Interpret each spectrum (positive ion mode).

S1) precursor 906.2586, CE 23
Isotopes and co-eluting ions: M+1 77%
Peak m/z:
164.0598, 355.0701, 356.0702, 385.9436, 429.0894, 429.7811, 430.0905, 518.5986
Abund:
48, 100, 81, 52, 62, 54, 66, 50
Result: Likely siloxane background ion. A better scan would help confirm this. (p = 0.93). RT 1639 s.

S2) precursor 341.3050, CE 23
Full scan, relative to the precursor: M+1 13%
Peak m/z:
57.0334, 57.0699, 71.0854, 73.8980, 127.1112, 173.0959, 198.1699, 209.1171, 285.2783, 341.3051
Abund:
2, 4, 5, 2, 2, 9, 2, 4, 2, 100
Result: Composition C21H41O3+; not identified further. RT 1639 s.

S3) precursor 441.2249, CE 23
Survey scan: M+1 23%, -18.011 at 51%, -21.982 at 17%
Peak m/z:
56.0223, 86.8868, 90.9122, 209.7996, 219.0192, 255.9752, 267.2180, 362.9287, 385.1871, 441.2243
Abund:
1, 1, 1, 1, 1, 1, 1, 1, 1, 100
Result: Ion formula probably C24H34NaO6+. This ion alone may not settle the call. RT 1640 s.

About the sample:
Source: Homo sapiens
Acquired on: Thermo Orbitrap Exploris 240
Study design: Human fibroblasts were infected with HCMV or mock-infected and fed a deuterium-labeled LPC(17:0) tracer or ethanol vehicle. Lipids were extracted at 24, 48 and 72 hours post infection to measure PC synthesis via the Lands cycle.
Time: 72 hours post infection
Material: cultured fibroblast cells
Strain: HFF-hTERT fibroblasts
Treatment: mock infection
Sample: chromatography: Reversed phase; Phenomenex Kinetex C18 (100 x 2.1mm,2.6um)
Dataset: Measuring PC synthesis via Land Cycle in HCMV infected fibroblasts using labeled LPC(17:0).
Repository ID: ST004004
